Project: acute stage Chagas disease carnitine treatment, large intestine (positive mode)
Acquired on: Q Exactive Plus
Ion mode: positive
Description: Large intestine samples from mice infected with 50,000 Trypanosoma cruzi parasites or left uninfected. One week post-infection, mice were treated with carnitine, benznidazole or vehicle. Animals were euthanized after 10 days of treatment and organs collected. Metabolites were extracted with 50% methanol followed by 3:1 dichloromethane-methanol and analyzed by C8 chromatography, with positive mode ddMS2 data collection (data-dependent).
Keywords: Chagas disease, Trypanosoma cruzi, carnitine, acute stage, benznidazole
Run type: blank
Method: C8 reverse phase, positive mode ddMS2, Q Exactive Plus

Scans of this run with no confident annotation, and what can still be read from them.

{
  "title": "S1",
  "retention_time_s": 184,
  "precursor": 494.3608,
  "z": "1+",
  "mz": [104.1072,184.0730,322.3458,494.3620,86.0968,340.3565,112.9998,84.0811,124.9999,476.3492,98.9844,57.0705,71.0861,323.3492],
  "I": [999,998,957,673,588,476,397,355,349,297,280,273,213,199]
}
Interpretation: A weak lead: LPC O-17:1, C25H52NO6P, [M+H]+. (p = 0.52).
Peak formulas, by exact mass: 494.3620: C25H53NO6P+ (precursor); 184.0730: C5H15NO4P+; 124.9999: C2H6O4P+; 112.9998: CH6O4P+; 104.1072: C5H14NO+; 98.9844: H4O4P+; 86.0968: C5H12N+; 84.0811: C5H10N+; 71.0861: C5H11+; 57.0705: C4H9+

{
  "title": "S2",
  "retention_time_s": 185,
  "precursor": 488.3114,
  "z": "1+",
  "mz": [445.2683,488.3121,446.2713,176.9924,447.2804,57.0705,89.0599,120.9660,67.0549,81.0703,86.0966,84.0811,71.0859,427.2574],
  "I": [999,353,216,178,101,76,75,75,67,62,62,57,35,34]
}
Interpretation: A weak lead: LPE O-18:1, C23H48NO6P, [M+Na]+. (p = 0.61).
Peak formulas, by exact mass: 488.3121: C23H48NNaO6P+ (precursor); 445.2683: C21H43NaO6P+ loss of C2H5N; 176.9924: C3H7NaO5P+; 86.0966: C5H12N+; 84.0811: C5H10N+; 81.0703: C6H9+; 67.0549: C5H7+; 57.0705: C4H9+

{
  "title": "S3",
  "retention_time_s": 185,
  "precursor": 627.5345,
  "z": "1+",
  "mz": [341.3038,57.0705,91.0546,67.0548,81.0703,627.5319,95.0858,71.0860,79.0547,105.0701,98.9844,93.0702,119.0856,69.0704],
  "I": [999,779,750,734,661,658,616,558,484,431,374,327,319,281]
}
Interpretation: Fragments with one fitting formula: 119.0856 C9H11+, 105.0701 C8H9+, 95.0858 C7H11+, 93.0702 C7H9+, 91.0546 C7H7+, 81.0703 C6H9+, 79.0547 C6H7+, 71.0860 C5H11+, 69.0704 C5H9+, 67.0548 C5H7+, 57.0705 C4H9+. Possible markers: 91.0546 (benzyl or tropylium). No formula scored well. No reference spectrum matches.

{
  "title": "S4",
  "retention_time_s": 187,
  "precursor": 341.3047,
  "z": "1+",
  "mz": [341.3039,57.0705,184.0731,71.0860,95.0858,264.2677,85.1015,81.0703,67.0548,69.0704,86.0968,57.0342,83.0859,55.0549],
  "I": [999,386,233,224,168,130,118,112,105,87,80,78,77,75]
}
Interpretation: Fragments with one fitting formula: 95.0858 C7H11+, 86.0968 C5H12N+, 85.1015 C6H13+, 83.0859 C6H11+, 81.0703 C6H9+, 71.0860 C5H11+, 69.0704 C5H9+, 67.0548 C5H7+, 57.0705 C4H9+, 57.0342 C3H5O+, 55.0549 C4H7+. No formula scored well. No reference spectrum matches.

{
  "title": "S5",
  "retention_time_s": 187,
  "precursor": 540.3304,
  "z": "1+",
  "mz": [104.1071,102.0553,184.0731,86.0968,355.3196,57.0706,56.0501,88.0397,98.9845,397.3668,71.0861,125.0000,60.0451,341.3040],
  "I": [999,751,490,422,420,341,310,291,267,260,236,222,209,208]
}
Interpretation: A weak lead: LPS 19:0, C25H50NO9P, [M+H]+. (p = 0.53).
Peak formulas, by exact mass: 184.0731: C5H15NO4P+; 125.0000: C2H6O4P+; 104.1071: C5H14NO+; 102.0553: C4H8NO2+; 98.9845: H4O4P+; 88.0397: C3H6NO2+; 86.0968: C5H12N+; 71.0861: C5H11+; 60.0451: C2H6NO+; 57.0706: C4H9+; 56.0501: C3H6N+

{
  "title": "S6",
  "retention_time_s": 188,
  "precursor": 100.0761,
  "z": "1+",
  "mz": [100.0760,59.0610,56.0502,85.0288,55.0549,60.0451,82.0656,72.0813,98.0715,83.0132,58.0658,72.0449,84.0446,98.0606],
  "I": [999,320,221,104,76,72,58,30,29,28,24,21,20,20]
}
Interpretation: The ion is C5H10NO+. (p = 0.99).
Peak formulas, by exact mass: 100.0760: C5H10NO+ (precursor); 84.0446: C4H6NO+ loss of CH4; 82.0656: C5H8N+ loss of H2O; 72.0813: C4H10N+ loss of CO; 72.0449: C3H6NO+ loss of C2H4; 60.0451: C2H6NO+ loss of C3H4; 58.0658: C3H8N+ loss of C2H2O; 56.0502: C3H6N+ loss of C2H4O; 55.0549: C4H7+ loss of CH3NO

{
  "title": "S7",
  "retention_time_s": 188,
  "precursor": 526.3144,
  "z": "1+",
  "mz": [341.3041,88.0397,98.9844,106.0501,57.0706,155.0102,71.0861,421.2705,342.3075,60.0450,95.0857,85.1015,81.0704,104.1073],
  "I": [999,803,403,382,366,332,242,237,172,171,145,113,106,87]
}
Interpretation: The ion is C24H49NO9P+. Likely class: Glycerophospholipids. (p = 1.00).
Peak formulas, by exact mass: 155.0102: C3H8O5P+; 106.0501: C3H8NO3+; 104.1073: C5H14NO+; 98.9844: H4O4P+; 95.0857: C7H11+; 88.0397: C3H6NO2+; 85.1015: C6H13+; 81.0704: C6H9+; 71.0861: C5H11+; 60.0450: C2H6NO+; 57.0706: C4H9+

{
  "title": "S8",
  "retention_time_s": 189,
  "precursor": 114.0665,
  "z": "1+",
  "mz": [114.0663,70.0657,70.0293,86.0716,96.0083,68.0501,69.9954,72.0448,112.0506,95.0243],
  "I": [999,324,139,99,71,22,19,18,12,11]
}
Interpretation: Ion C4H8N3O+, likely [M+H]+ of C4H7N3O; structure open.

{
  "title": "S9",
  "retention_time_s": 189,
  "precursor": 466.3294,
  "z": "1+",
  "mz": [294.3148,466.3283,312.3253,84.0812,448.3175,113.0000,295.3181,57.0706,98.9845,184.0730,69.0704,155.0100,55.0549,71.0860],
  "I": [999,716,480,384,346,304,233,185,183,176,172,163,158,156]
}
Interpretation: The ion is C23H49NO6P+. Likely class: Glycerophospholipids. (p = 1.00).
Peak formulas, by exact mass: 466.3283: C23H49NO6P+ (precursor); 184.0730: C5H15NO4P+; 155.0100: C3H8O5P+; 113.0000: CH6O4P+; 98.9845: H4O4P+; 84.0812: C5H10N+; 71.0860: C5H11+; 69.0704: C5H9+; 57.0706: C4H9+; 55.0549: C4H7+

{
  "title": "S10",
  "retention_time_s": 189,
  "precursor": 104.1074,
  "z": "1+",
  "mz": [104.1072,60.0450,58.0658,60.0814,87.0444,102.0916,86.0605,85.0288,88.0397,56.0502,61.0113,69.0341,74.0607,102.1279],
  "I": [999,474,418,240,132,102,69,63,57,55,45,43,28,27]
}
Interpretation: Tentative composition C5H14NO+. May be an in-source fragment. (p = 0.83).
Peak formulas, by exact mass: 104.1072: C5H14NO+ (precursor); 74.0607: C3H8NO+ loss of C2H6; 60.0814: C3H10N+ loss of C2H4O; 60.0450: C2H6NO+ loss of C3H8; 58.0658: C3H8N+ loss of C2H6O; 56.0502: C3H6N+ loss of C2H8O

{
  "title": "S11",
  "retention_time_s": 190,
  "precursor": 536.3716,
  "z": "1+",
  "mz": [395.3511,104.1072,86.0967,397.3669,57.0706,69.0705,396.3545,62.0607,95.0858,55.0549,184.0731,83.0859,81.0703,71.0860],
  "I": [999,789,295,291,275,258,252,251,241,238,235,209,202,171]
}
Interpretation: The ion is C27H55NO7P+. Likely class: Glycerophospholipids. (p = 1.00).
Peak formulas, by exact mass: 184.0731: C5H15NO4P+; 104.1072: C5H14NO+; 95.0858: C7H11+; 86.0967: C5H12N+; 83.0859: C6H11+; 81.0703: C6H9+; 71.0860: C5H11+; 69.0705: C5H9+; 62.0607: C2H8NO+; 57.0706: C4H9+; 55.0549: C4H7+

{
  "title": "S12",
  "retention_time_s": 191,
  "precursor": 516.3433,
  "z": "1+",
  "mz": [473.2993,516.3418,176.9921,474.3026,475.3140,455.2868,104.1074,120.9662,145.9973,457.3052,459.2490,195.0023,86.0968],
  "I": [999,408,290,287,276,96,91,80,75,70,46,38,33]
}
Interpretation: The ion is C25H52NNaO6P+.

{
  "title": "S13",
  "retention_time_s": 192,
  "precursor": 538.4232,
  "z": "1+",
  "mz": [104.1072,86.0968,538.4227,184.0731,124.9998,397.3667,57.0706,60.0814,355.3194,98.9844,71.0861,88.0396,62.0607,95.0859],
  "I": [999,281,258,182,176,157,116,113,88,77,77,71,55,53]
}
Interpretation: Ion C28H61NO6P+, likely [M+H]+ of C28H60NO6P; structure open. (p = 0.84).
Peak formulas, by exact mass: 538.4227: C28H61NO6P+ (precursor); 184.0731: C5H15NO4P+; 124.9998: C2H6O4P+; 104.1072: C5H14NO+; 98.9844: H4O4P+; 95.0859: C7H11+; 88.0396: C3H6NO2+; 86.0968: C5H12N+; 71.0861: C5H11+; 62.0607: C2H8NO+; 60.0814: C3H10N+; 57.0706: C4H9+

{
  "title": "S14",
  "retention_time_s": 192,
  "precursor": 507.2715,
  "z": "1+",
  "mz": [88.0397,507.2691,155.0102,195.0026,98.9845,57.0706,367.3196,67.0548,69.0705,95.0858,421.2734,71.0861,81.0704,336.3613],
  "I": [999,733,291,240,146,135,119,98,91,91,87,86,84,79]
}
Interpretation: Fragments with one fitting formula: 95.0858 C7H11+, 88.0397 C3H6NO2+, 81.0704 C6H9+, 71.0861 C5H11+, 69.0705 C5H9+, 67.0548 C5H7+, 57.0706 C4H9+. No formula scored well. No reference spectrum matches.

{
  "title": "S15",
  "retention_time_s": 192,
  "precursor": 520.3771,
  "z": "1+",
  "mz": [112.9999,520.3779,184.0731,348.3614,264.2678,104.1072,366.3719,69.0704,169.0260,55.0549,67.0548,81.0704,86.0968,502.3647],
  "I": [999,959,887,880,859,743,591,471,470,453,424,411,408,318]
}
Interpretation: The ion is C27H55NO6P+. Likely class: Glycerophospholipids. A better scan would help confirm this. (p = 0.95).
Peak formulas, by exact mass: 520.3779: C27H55NO6P+ (precursor); 184.0731: C5H15NO4P+; 169.0260: C4H10O5P+; 112.9999: CH6O4P+; 104.1072: C5H14NO+; 86.0968: C5H12N+; 81.0704: C6H9+; 69.0704: C5H9+; 67.0548: C5H7+; 55.0549: C4H7+

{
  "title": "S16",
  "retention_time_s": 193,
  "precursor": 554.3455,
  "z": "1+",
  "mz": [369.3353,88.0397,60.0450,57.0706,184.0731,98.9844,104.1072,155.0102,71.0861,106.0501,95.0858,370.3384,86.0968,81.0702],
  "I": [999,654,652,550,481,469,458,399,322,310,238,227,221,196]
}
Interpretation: The ion is C26H53NO9P+. Likely class: Glycerophospholipids. (p = 1.00).
Peak formulas, by exact mass: 184.0731: C5H15NO4P+; 155.0102: C3H8O5P+; 106.0501: C3H8NO3+; 104.1072: C5H14NO+; 98.9844: H4O4P+; 95.0858: C7H11+; 88.0397: C3H6NO2+; 86.0968: C5H12N+; 81.0702: C6H9+; 71.0861: C5H11+; 60.0450: C2H6NO+; 57.0706: C4H9+

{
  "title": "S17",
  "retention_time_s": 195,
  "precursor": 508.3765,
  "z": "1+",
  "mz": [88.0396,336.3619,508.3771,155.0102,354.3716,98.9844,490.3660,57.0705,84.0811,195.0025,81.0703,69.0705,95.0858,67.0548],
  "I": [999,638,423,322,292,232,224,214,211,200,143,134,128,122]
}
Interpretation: A weak lead: LPE O-21:1, C26H54NO6P, [M+H]+. (p = 0.69).
Peak formulas, by exact mass: 508.3771: C26H55NO6P+ (precursor); 490.3660: C26H53NO5P+ loss of H2O; 155.0102: C3H8O5P+; 98.9844: H4O4P+; 95.0858: C7H11+; 88.0396: C3H6NO2+; 84.0811: C5H10N+; 81.0703: C6H9+; 69.0705: C5H9+; 67.0548: C5H7+; 57.0705: C4H9+

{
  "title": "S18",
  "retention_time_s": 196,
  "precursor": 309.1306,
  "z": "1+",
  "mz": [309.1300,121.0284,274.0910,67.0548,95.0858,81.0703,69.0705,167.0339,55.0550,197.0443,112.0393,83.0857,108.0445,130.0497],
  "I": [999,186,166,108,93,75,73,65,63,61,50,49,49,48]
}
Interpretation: Fragments with one fitting formula: 130.0497 C5H8NO3+, 112.0393 C5H6NO2+, 108.0445 C6H6NO+, 95.0858 C7H11+, 83.0857 C6H11+, 81.0703 C6H9+, 69.0705 C5H9+, 67.0548 C5H7+. No formula scored well. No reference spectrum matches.

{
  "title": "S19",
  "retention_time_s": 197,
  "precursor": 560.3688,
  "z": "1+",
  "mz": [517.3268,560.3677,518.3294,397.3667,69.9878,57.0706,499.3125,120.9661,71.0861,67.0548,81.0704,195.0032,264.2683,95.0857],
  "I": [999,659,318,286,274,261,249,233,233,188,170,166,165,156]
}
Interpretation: Likely the lipid LPE 22:0 (C27H56NO7P, [M+Na]+). (p = 0.88).
Peak formulas, by exact mass: 560.3677: C27H56NNaO7P+ (precursor); 517.3268: C25H51NaO7P+ loss of C2H5N; 264.2683: C18H34N+; 195.0032: C3H9NaO6P+; 95.0857: C7H11+; 81.0704: C6H9+; 71.0861: C5H11+; 67.0548: C5H7+; 57.0706: C4H9+

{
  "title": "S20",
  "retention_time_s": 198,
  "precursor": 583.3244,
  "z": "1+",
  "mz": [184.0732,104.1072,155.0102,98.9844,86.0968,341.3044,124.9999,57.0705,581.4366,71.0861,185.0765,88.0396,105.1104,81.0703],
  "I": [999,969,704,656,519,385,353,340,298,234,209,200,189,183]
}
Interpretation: Fragments with one fitting formula: 104.1072 C5H14NO+, 88.0396 C3H6NO2+, 86.0968 C5H12N+, 81.0703 C6H9+, 71.0861 C5H11+, 57.0705 C4H9+. Possible markers: 104.1072 (choline). No formula scored well. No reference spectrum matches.

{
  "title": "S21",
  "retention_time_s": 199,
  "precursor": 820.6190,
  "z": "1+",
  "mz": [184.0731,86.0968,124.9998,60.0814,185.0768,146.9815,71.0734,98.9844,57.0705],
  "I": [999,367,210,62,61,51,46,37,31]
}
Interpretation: Likely the lipid PC O-40:6 (C48H86NO7P, [M+H]+). (p = 0.76).
Peak formulas, by exact mass: 184.0731: C5H15NO4P+; 124.9998: C2H6O4P+; 86.0968: C5H12N+; 60.0814: C3H10N+

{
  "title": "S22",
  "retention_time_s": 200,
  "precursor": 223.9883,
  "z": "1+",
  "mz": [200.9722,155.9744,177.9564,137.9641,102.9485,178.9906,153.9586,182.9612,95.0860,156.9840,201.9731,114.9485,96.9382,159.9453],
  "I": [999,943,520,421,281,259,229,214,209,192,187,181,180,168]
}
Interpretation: Likely inorganic or metal-containing ion. A better scan would help confirm this. (p = 0.78)

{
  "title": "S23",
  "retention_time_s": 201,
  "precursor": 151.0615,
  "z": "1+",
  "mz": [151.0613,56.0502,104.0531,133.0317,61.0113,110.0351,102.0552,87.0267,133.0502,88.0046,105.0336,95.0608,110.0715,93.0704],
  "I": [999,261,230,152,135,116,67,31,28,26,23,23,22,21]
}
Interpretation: The ion is C6H7N4O+.

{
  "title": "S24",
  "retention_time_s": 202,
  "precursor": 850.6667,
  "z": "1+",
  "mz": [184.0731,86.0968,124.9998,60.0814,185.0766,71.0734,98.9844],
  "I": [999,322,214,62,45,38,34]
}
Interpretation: Likely the lipid PC O-42:5 (C50H92NO7P, [M+H]+). (p = 0.90).
Peak formulas, by exact mass: 184.0731: C5H15NO4P+; 124.9998: C2H6O4P+; 86.0968: C5H12N+; 60.0814: C3H10N+

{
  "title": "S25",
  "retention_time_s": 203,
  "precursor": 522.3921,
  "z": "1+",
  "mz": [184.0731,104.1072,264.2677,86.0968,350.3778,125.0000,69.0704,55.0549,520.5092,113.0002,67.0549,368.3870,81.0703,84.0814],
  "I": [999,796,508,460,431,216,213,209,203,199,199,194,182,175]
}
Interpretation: A weak lead: LPC O-19:1, C27H56NO6P, [M+H]+. (p = 0.60).
Peak formulas, by exact mass: 350.3778: C24H48N+; 184.0731: C5H15NO4P+; 125.0000: C2H6O4P+; 113.0002: CH6O4P+; 104.1072: C5H14NO+; 86.0968: C5H12N+; 84.0814: C5H10N+; 81.0703: C6H9+; 69.0704: C5H9+; 67.0549: C5H7+; 55.0549: C4H7+

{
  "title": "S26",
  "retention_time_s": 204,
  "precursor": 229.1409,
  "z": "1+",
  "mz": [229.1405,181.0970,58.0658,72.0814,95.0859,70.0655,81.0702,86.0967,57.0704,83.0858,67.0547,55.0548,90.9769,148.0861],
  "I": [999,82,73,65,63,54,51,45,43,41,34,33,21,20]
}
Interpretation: Fragments with one fitting formula: 86.0967 C5H12N+, 70.0655 C4H8N+, 57.0704 C4H9+. Possible markers: 86.0967 (leucine or isoleucine immonium), 70.0655 (proline immonium). No formula scored well. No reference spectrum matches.

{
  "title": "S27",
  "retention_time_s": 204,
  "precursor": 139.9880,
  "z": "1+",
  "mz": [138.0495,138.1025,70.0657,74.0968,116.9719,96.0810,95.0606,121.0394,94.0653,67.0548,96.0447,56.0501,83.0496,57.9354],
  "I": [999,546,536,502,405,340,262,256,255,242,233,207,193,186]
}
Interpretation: No formula scored well. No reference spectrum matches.

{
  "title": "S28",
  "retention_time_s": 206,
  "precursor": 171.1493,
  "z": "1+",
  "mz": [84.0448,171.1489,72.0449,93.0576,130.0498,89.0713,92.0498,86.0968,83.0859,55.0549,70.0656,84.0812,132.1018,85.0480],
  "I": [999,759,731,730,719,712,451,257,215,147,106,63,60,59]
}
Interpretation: Tentative composition C9H19N2O+. (p = 0.57).
Peak formulas, by exact mass: 171.1489: C9H19N2O+ (precursor); 93.0576: C6H7N+•; 92.0498: C6H6N+ loss of C3H13NO; 89.0713: C3H9N2O+ loss of C6H10; 86.0968: C5H12N+ loss of C4H7NO; 84.0812: C5H10N+ loss of C4H9NO; 84.0448: C4H6NO+ loss of C5H13N; 83.0859: C6H11+ loss of C3H8N2O; 72.0449: C3H6NO+ loss of C6H13N; 70.0656: C4H8N+; 55.0549: C4H7+

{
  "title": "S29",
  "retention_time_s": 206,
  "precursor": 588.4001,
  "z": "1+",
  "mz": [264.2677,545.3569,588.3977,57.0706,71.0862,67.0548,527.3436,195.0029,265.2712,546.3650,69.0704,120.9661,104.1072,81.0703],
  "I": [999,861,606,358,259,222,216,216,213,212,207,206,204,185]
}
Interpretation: Fragments with one fitting formula: 104.1072 C5H14NO+, 81.0703 C6H9+, 71.0862 C5H11+, 69.0704 C5H9+, 67.0548 C5H7+, 57.0706 C4H9+. Possible markers: 104.1072 (choline). No formula scored well. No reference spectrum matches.
